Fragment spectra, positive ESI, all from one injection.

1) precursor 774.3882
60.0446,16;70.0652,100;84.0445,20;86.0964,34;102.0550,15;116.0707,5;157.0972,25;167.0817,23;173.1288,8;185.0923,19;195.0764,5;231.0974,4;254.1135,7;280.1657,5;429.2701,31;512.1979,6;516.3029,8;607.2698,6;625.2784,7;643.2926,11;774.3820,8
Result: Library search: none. Formula: undetermined. By mass alone: 173.1288 C8H17N2O2+, 167.0817 C8H11N2O2+, 157.0972 C7H13N2O2+, 116.0707 C5H10NO2+, 102.0550 C4H8NO2+, 86.0964 C5H12N+, 84.0445 C4H6NO+, 70.0652 C4H8N+, 60.0446 C2H6NO+. Possible markers: 86.0964 (leucine or isoleucine immonium), 84.0445 (glutamate or glutamine fragment), 70.0652 (proline immonium). Retention 4.1 min.

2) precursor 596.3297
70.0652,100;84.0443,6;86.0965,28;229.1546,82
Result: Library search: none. Formula: undetermined. By mass alone: 86.0965 C5H12N+, 84.0443 C4H6NO+, 70.0652 C4H8N+. Possible markers: 86.0965 (leucine or isoleucine immonium), 70.0652 (proline immonium). Retention 5.0 min.

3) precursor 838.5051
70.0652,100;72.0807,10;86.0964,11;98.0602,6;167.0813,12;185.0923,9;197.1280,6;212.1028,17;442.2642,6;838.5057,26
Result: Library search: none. Formula: undetermined. By mass alone: 98.0602 C5H8NO+, 86.0964 C5H12N+, 72.0807 C4H10N+, 70.0652 C4H8N+. Possible markers: 70.0652 (proline immonium). Retention 4.6 min.

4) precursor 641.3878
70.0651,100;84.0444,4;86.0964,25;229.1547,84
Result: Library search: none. Formula: undetermined. By mass alone: 86.0964 C5H12N+, 70.0651 C4H8N+. Possible markers: 86.0964 (leucine or isoleucine immonium), 70.0651 (proline immonium). Retention 5.0 min.

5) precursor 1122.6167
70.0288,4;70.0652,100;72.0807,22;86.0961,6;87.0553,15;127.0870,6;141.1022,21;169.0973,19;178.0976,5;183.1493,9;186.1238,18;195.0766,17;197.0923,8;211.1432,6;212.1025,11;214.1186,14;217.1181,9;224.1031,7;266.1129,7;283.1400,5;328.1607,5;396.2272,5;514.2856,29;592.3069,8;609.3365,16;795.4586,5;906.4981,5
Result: C50H84N13O16+; most likely C25H40N6O8 as [2M+NH4]+. No structure assigned. This ion alone may not settle the call. Estimated probability 0.71. Retention 4.3 min.
Peak assignments: 70.0288 C3H4NO+ | 70.0652 C4H8N+ | 72.0807 C4H10N+ | 86.0961 C5H12N+ | 87.0553 C3H7N2O+ | 127.0870 C6H11N2O+ | 141.1022 C7H13N2O+ | 169.0973 C8H13N2O2+ | 178.0976 C9H12N3O+ | 183.1493 C10H19N2O+ | 186.1238 C8H16N3O2+ | 195.0766 C9H11N2O3+ | 197.0923 C9H13N2O3+ | 211.1432 C11H19N2O2+ | 212.1025 C9H14N3O3+ | 214.1186 C9H16N3O3+ | 217.1181 C9H17N2O4+ | 224.1031 C10H14N3O3+ | 266.1129 C12H16N3O4+

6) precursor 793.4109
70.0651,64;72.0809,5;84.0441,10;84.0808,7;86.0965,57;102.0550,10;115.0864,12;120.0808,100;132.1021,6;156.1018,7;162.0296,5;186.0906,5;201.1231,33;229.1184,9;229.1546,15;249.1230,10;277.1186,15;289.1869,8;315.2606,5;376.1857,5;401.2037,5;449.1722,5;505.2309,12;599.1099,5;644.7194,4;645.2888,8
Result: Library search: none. Formula: undetermined. By mass alone: 132.1021 C6H14NO2+, 120.0808 C8H10N+, 115.0864 C5H11N2O+, 102.0550 C4H8NO2+, 86.0965 C5H12N+, 84.0808 C5H10N+, 84.0441 C4H6NO+, 70.0651 C4H8N+. Possible markers: 120.0808 (phenylalanine immonium), 86.0965 (leucine or isoleucine immonium), 70.0651 (proline immonium). Retention 4.5 min.

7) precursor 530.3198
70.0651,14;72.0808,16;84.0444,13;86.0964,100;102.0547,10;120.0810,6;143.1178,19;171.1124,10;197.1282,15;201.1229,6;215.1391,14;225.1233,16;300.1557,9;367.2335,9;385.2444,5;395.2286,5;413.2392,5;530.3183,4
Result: C24H44N5O8+; most likely C24H43N5O8 as [M+H]+. No structure assigned. This scan alone may not settle the call. Estimated probability 0.86. Retention 4.3 min.
Peak assignments: 70.0651 C4H8N+ | 72.0808 C4H10N+ | 84.0444 C4H6NO+ | 86.0964 C5H12N+ | 102.0547 C4H8NO2+ | 120.0810 C8H10N+ | 143.1178 C7H15N2O+ | 171.1124 C8H15N2O2+ | 197.1282 C10H17N2O2+ | 201.1229 C9H17N2O3+ | 215.1391 C10H19N2O3+ | 225.1233 C11H17N2O3+ | 300.1557 C13H22N3O5+ | 385.2444 C18H33N4O5+ | 395.2286 C19H31N4O5+ | 413.2392 C19H33N4O6+ | 530.3183 C24H44N5O8+ precursor

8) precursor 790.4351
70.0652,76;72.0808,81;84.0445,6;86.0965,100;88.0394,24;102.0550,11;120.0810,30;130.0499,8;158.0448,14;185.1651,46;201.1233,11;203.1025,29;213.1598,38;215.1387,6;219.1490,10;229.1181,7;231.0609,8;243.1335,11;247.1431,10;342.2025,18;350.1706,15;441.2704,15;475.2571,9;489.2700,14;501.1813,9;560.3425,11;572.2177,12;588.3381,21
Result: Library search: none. Formula: undetermined. By mass alone: 130.0499 C5H8NO3+, 120.0810 C8H10N+, 102.0550 C4H8NO2+, 88.0394 C3H6NO2+, 86.0965 C5H12N+, 84.0445 C4H6NO+, 72.0808 C4H10N+, 70.0652 C4H8N+. Possible markers: 120.0810 (phenylalanine immonium), 86.0965 (leucine or isoleucine immonium), 70.0652 (proline immonium). Retention 4.5 min.

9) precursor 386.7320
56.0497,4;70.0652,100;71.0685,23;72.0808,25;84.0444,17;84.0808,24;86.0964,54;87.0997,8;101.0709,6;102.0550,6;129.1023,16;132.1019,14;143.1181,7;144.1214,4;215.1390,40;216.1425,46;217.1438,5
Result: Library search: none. Formula: undetermined. By mass alone: 143.1181 C7H15N2O+, 132.1019 C6H14NO2+, 129.1023 C6H13N2O+, 102.0550 C4H8NO2+, 101.0709 C4H9N2O+, 86.0964 C5H12N+, 84.0808 C5H10N+, 84.0444 C4H6NO+, 72.0808 C4H10N+, 70.0652 C4H8N+. Possible markers: 86.0964 (leucine or isoleucine immonium), 84.0808 (lysine or pipecolate immonium), 84.0444 (glutamate or glutamine fragment). Retention 3.9 min.

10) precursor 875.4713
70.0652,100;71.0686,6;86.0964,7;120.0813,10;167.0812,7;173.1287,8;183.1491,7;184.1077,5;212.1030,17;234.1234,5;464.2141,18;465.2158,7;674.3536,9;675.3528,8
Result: C41H64N9O12+; most likely C41H63N9O12 as [M+H]+. No structure assigned. What was isolated is the M+1 isotope of that ion. Estimated probability 0.89. Retention 4.6 min.

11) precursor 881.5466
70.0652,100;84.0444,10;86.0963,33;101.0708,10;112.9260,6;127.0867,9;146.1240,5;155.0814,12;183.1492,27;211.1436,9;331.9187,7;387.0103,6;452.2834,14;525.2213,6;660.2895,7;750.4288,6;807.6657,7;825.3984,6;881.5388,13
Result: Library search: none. Formula: undetermined. By mass alone: 127.0867 C6H11N2O+, 101.0708 C4H9N2O+, 86.0963 C5H12N+, 84.0444 C4H6NO+, 70.0652 C4H8N+. Possible markers: 86.0963 (leucine or isoleucine immonium), 70.0652 (proline immonium). Retention 4.7 min.

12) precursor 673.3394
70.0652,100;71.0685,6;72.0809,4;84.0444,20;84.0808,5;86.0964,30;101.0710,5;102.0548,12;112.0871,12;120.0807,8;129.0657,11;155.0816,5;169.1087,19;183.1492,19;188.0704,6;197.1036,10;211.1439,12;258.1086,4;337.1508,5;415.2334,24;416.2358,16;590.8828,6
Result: C32H46N7O9+; most likely C32H45N7O9 as [M+H]+. No structure assigned. What was isolated is the M+1 isotope of that ion. Estimated probability 0.80. Retention 4.3 min.

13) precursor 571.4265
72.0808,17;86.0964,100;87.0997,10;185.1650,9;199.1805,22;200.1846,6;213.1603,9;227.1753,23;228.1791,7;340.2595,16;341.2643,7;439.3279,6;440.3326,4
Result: C29H56N5O6+; most likely C29H55N5O6 as [M+H]+. No structure assigned. What was isolated is the M+1 isotope of that ion. Estimated probability 0.90. Retention 5.0 min.

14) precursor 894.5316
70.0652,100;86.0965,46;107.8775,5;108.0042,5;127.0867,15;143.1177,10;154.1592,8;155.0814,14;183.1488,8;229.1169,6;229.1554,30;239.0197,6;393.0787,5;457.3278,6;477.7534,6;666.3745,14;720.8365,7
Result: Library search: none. Formula: undetermined. By mass alone: 154.1592 C10H20N+, 127.0867 C6H11N2O+, 86.0965 C5H12N+, 70.0652 C4H8N+. Possible markers: 86.0965 (leucine or isoleucine immonium), 70.0652 (proline immonium). Retention 5.0 min.

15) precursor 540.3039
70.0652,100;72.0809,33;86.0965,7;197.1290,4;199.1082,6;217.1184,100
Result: Ion formula probably C23H43N5NaO8+. This ion alone may not settle the call. Estimated probability 0.62. Retention 4.3 min.
Peak assignments: 70.0652 C4H8N+ | 72.0809 C4H10N+ | 86.0965 C5H12N+ | 197.1290 C10H17N2O2+ | 199.1082 C9H15N2O3+ | 217.1184 C9H17N2O4+

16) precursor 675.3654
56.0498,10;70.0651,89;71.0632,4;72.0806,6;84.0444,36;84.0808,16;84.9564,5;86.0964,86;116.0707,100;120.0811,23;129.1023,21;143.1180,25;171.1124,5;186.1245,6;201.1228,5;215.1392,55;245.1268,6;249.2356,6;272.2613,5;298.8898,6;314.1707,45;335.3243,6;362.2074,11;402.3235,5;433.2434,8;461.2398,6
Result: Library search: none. Formula: undetermined. By mass alone: 143.1180 C7H15N2O+, 129.1023 C6H13N2O+, 120.0811 C8H10N+, 116.0707 C5H10NO2+, 86.0964 C5H12N+, 84.0808 C5H10N+, 84.0444 C4H6NO+, 72.0806 C4H10N+, 70.0651 C4H8N+, 56.0498 C3H6N+. Possible markers: 120.0811 (phenylalanine immonium), 86.0964 (leucine or isoleucine immonium), 84.0808 (lysine or pipecolate immonium). Retention 4.8 min.

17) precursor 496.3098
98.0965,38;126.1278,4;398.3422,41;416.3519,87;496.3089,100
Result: C27H46NO5S+; most likely C27H45NO5S as [M+H]+. No structure assigned. Estimated probability 0.74. Retention 4.9 min.
Chance of each structure for C27H45NO5S [M+H]+: CC1CCC(C(C)C2CCC3C4CCC5CC(OS(=O)(=O)O)CC(O)C5(C)C4CCC23C)=NC1 (in silico), p=4% | CC1CCC(C(C)C2C(O)CC3C4CCC5CC(OS(=O)(=O)O)CCC5(C)C4CCC32C)=NC1 (in silico), p=3% | CC1CCC2C(C)C3CCC4C(CC5C4CCC4(O)CC(OS(=O)(=O)O)CCC54C)C3CN2C1 (in silico), p=3% | something else, p=90%
Peak assignments: 98.0965 C6H12N+ | 126.1278 C8H16N+ | 398.3422 C27H44NO+ | 416.3519 C27H46NO2+ | 496.3089 C27H46NO5S+ precursor

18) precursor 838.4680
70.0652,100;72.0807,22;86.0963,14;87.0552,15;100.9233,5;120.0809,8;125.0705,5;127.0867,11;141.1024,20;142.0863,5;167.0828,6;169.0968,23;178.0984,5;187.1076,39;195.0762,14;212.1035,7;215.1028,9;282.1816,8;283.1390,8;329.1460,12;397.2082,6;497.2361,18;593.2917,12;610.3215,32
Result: Ion formula probably C38H64N9O12+. Estimated probability 0.52. Retention 4.5 min.
Peak assignments: 70.0652 C4H8N+ | 72.0807 C4H10N+ | 86.0963 C5H12N+ | 87.0552 C3H7N2O+ | 120.0809 C8H10N+ | 125.0705 C6H9N2O+ | 127.0867 C6H11N2O+ | 141.1024 C7H13N2O+ | 142.0863 C7H12NO2+ | 169.0968 C8H13N2O2+ | 178.0984 C9H12N3O+ | 187.1076 C8H15N2O3+ | 195.0762 C9H11N2O3+ | 212.1035 C9H14N3O3+ | 215.1028 C9H15N2O4+ | 282.1816 C14H24N3O3+

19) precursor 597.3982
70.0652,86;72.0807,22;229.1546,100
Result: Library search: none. Formula: undetermined. By mass alone: 72.0807 C4H10N+, 70.0652 C4H8N+. Possible markers: 70.0652 (proline immonium). Retention 5.1 min.

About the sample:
Sample origin: Homo sapiens
Mass spectrometer: Q Exactive
Clinical group: cystic fibrosis
Treatment: before Trikafta
Dataset: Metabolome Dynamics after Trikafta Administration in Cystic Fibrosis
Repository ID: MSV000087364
